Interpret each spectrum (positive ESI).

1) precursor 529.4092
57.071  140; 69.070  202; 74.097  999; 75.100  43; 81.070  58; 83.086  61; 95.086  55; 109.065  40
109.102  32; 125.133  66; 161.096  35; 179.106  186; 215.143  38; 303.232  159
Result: Small ions: 125.133 C9H17+, 95.086 C7H11+, 83.086 C6H11+. No formula scored well. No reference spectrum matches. Retention time: 9.9 min.

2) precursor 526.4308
57.070  166 (C4H9+); 69.070  95 (C5H9+); 71.086  59 (C5H11+); 74.097  999; 81.070  100 (C6H9+); 89.060  974; 93.070  59 (C7H9+); 95.086  111 (C7H11+)
107.086  60 (C8H11+); 109.101  84 (C8H13+); 121.101  73; 133.086  472; 177.054  78; 177.112  109
Result: Ion formula probably C27H60NO8+. Retention time: 9.9 min.

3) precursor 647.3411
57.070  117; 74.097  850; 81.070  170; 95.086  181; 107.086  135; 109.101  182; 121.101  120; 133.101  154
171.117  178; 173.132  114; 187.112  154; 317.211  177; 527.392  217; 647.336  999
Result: Small ions: 109.101 C8H13+, 107.086 C8H11+, 95.086 C7H11+, 81.070 C6H9+. No formula scored well. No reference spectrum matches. Retention time: 10.0 min.

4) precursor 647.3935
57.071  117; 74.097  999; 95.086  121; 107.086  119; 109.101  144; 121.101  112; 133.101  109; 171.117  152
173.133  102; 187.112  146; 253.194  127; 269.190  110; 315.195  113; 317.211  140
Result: Small ions: 109.101 C8H13+, 107.086 C8H11+, 95.086 C7H11+. No formula scored well. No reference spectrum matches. Retention time: 10.0 min.

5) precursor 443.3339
60.045  56; 69.070  37 (C5H9+); 74.097  109; 81.070  52 (C6H9+); 93.071  39 (C7H9+); 95.086  71 (C7H11+); 107.086  52 (C8H11+); 109.101  63 (C8H13+)
119.086  41 (C9H11+); 121.101  44; 123.117  32 (C9H15+); 133.101  43; 135.117  40; 443.334  999 (precursor)
Result: Likely formula C23H48O6 ([M+Na]+, ion C23H48NaO6+). This ion alone may not settle the call. Retention time: 10.0 min.

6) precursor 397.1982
117.070  36; 145.065  65 (C10H9O+); 147.080  71 (C10H11O+); 157.065  26; 159.080  60 (C11H11O+); 159.117  24; 163.111  25; 173.096  44 (C12H13O+)
185.096  35; 187.112  999 (C13H15O+); 188.115  158; 199.112  55 (C14H15O+); 201.127  32; 397.198  117 (precursor)
Result: Ion formula probably C22H30NaO5+. Retention time: 10.0 min.

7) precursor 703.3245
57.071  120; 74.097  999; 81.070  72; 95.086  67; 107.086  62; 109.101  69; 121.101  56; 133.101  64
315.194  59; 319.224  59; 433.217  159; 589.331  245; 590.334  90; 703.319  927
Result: Small ions: 109.101 C8H13+, 107.086 C8H11+, 95.086 C7H11+. No formula scored well. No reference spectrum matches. Retention time: 10.1 min.

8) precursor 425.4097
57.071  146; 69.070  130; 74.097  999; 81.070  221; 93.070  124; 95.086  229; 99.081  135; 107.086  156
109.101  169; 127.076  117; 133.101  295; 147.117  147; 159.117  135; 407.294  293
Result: Small ions: 127.076 C7H11O2+, 109.101 C8H13+, 107.086 C8H11+, 99.081 C6H11O+, 95.086 C7H11+, 93.070 C7H9+. No formula scored well. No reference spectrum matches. Retention time: 10.0 min.

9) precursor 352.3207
55.055  352 (C4H7+); 57.070  259 (C4H9+); 67.055  648 (C5H7+); 69.070  555 (C5H9+); 81.070  949 (C6H9+); 83.086  591 (C6H11+); 93.070  284 (C7H9+); 95.086  999 (C7H11+)
97.102  279 (C7H13+); 107.086  327 (C8H11+); 109.102  561 (C8H13+); 121.101  318; 123.117  311 (C9H15+); 335.294  350 (C22H39O2+ (NH3 lost))
Result: Tentatively the lipid FA 22:3 (C22H38O2, [M+NH4]+). Retention time: 10.0 min.

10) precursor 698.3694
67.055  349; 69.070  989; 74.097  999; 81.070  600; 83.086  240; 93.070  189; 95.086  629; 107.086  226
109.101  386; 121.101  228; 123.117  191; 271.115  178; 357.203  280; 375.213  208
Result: Small ions: 123.117 C9H15+, 109.101 C8H13+, 107.086 C8H11+, 95.086 C7H11+, 93.070 C7H9+, 83.086 C6H11+, 81.070 C6H9+. No formula scored well. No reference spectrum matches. Retention time: 10.1 min.

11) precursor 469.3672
74.097  999; 81.070  485 (C6H9+); 93.070  366 (C7H9+); 95.086  671 (C7H11+); 107.086  523 (C8H11+); 109.101  670 (C8H13+); 119.086  389 (C9H11+); 121.101  446
123.117  322 (C9H15+); 133.101  513; 135.117  610; 147.117  309; 159.117  316; 161.133  299 (C12H17+)
Result: The ion is C31H49O3+. Retention time: 10.0 min.

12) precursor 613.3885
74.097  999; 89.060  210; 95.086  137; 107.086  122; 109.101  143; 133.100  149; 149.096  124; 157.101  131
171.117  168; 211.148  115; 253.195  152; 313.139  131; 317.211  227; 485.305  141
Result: Small ions: 157.101 C12H13+, 109.101 C8H13+, 107.086 C8H11+, 95.086 C7H11+, 89.060 C4H9O2+. No formula scored well. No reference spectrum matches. Retention time: 10.0 min.

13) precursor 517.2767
57.071  114 (C4H9+); 69.070  89 (C5H9+); 74.097  999; 81.070  120 (C6H9+); 93.070  101 (C7H9+); 95.086  145 (C7H11+); 107.086  112 (C8H11+); 109.101  111 (C8H13+)
121.101  99; 133.101  78; 135.117  79; 147.044  449 (C9H7O2+); 165.054  120 (C9H9O3+); 517.282  85 (precursor)
Result: Ion formula probably C27H42NaO8+. This ion alone may not settle the call. Retention time: 9.9 min.

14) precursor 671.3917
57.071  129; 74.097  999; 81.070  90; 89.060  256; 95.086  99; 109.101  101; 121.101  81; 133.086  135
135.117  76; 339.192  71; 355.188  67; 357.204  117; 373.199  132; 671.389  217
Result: Small ions: 109.101 C8H13+, 95.086 C7H11+, 89.060 C4H9O2+, 81.070 C6H9+. No formula scored well. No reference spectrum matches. Retention time: 10.1 min.

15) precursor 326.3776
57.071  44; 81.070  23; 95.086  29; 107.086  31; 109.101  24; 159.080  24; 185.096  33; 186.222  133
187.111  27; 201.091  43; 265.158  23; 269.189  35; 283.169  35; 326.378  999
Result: Ion formula probably C22H48N+. Retention time: 9.9 min.

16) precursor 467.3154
69.070  387 (C5H9+); 74.097  999; 81.070  617 (C6H9+); 89.060  767; 93.070  556 (C7H9+); 95.086  746 (C7H11+); 107.086  722 (C8H11+); 109.101  765 (C8H13+)
119.086  392 (C9H11+); 121.101  572; 133.101  639; 135.117  727; 171.117  382; 467.314  511 (precursor)
Result: The ion is C30H43O4+. This scan alone may not settle the call. Retention time: 10.0 min.

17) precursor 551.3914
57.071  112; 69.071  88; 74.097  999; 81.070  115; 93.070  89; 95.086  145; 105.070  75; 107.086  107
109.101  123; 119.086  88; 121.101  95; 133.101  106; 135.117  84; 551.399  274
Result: Small ions: 119.086 C9H11+, 109.101 C8H13+, 107.086 C8H11+, 105.070 C8H9+, 95.086 C7H11+, 93.070 C7H9+. No formula scored well. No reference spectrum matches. Retention time: 9.9 min.

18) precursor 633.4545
74.097  523; 81.070  72 (C6H9+); 95.086  96 (C7H11+); 107.086  70 (C8H11+); 109.101  91 (C8H13+); 121.101  68; 133.101  77; 149.096  77
171.117  91; 173.132  77; 187.111  70 (C13H15O+); 271.205  90 (C19H27O+); 317.210  71; 633.456  999 (precursor)
Result: Likely formula C32H66O10 ([M+Na]+, ion C32H66NaO10+). This ion alone may not settle the call. Retention time: 10.0 min.

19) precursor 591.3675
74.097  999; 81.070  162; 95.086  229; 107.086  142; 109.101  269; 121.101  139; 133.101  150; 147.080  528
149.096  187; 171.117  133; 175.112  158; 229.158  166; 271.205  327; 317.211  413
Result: Small ions: 109.101 C8H13+, 107.086 C8H11+, 95.086 C7H11+. No formula scored well. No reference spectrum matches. Retention time: 10.0 min.

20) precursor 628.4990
57.071  50 (C4H9+); 74.097  306; 87.045  52 (C4H7O2+); 89.060  999 (C4H9O2+); 90.063  49; 107.086  36; 109.101  31; 133.086  463
134.089  32; 171.117  53; 177.112  102 (C8H17O4+); 253.194  31; 269.189  30; 315.195  34
Result: Ion formula probably C32H70NO10+. Class: Organooxygen compounds. Retention time: 10.0 min.

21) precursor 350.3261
57.071  147 (C4H9+); 67.055  174 (C5H7+); 69.071  141 (C5H9+); 81.070  304 (C6H9+); 89.060  999; 93.070  155 (C7H9+); 95.086  353 (C7H11+); 107.086  294 (C8H11+)
109.102  224 (C8H13+); 121.101  253; 135.117  135; 151.097  624 (C6H15O4+); 167.106  137; 287.201  156
Result: Ion formula probably C19H44NO4+. Retention time: 9.9 min.

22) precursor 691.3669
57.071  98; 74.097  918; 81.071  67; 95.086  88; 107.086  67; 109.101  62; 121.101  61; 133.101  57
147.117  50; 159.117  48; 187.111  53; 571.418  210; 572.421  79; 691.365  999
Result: Small ions: 109.101 C8H13+, 107.086 C8H11+, 95.086 C7H11+. No formula scored well. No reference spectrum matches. Retention time: 10.0 min.

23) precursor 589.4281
57.071  40 (C4H9+); 74.097  347; 81.070  58 (C6H9+); 93.070  37 (C7H9+); 95.086  67 (C7H11+); 107.086  50 (C8H11+); 109.102  65 (C8H13+); 121.101  47
133.101  46; 147.080  58 (C10H11O+); 147.117  37; 171.117  101; 271.205  45 (C19H27O+); 589.430  999 (precursor)
Result: The ion is C30H62NaO9+. This ion alone may not settle the call. Retention time: 10.1 min.

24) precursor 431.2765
69.071  125 (C5H9+); 74.097  375; 81.070  186 (C6H9+); 93.070  187 (C7H9+); 95.086  244 (C7H11+); 105.070  122 (C8H9+); 107.086  205 (C8H11+); 109.101  206 (C8H13+)
119.086  165 (C9H11+); 121.101  135; 131.086  142; 133.101  270; 135.117  123; 431.275  999 (precursor)
Result: Likely formula C24H40O5 ([M+Na]+, ion C24H40NaO5+). This scan alone may not settle the call. Retention time: 10.0 min.

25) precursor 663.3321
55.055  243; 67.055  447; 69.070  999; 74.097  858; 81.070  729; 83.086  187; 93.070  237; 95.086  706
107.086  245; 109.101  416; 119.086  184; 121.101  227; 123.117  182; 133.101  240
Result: Small ions: 123.117 C9H15+, 119.086 C9H11+, 109.101 C8H13+, 107.086 C8H11+, 95.086 C7H11+, 93.070 C7H9+, 83.086 C6H11+, 81.070 C6H9+. No formula scored well. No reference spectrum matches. Retention time: 10.1 min.

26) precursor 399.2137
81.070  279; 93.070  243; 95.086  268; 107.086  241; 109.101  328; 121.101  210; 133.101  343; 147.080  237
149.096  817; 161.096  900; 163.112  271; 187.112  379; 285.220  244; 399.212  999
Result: Small ions: 163.112 C11H15O+, 109.101 C8H13+, 107.086 C8H11+, 95.086 C7H11+, 93.070 C7H9+. Candidate ion formulas, none certain: C17H36O8P+ (score 0.31, explains 87%). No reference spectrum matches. Retention time: 10.1 min.

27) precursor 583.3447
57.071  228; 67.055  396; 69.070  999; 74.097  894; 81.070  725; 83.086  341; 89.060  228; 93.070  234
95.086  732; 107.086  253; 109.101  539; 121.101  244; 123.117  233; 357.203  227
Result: Small ions: 123.117 C9H15+, 109.101 C8H13+, 107.086 C8H11+, 95.086 C7H11+, 93.070 C7H9+, 89.060 C4H9O2+. No formula scored well. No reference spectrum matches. Retention time: 9.9 min.

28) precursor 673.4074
57.071  133 (C4H9+); 74.097  999; 81.070  84 (C6H9+); 95.086  95 (C7H11+); 109.101  101 (C8H13+); 121.101  68; 133.101  98; 173.132  80
339.193  170 (C20H28NaO3+); 357.204  149 (C20H30NaO4+); 373.198  548 (C20H30NaO5+); 374.201  125; 391.208  186 (C20H32NaO6+); 673.406  415 (precursor)
Result: Likely formula C40H58O7 ([M+Na]+, ion C40H58NaO7+). This ion alone may not settle the call. Retention time: 9.9 min.

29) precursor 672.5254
57.071  101 (C4H9+); 74.097  691; 81.070  56 (C6H9+); 87.044  71 (C4H7O2+); 89.060  999 (C4H9O2+); 90.063  51; 95.086  65 (C7H11+); 107.086  52 (C8H11+)
121.101  56; 133.086  464; 177.112  111 (C8H17O4+); 253.194  67 (C19H25+); 357.204  90; 373.199  107
Result: The ion is C34H74NO11+. This scan alone may not settle the call. Retention time: 10.0 min.

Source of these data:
Source given for the study: environmental samples
Instrument: Q Exactive HF
Preparation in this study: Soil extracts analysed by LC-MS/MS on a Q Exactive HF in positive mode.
This injection: material: forest soil; setting: forest; method: positive mode LC-MS/MS, Q Exactive HF
Project: Tuebingen Forest Soil Meta-Metabolome
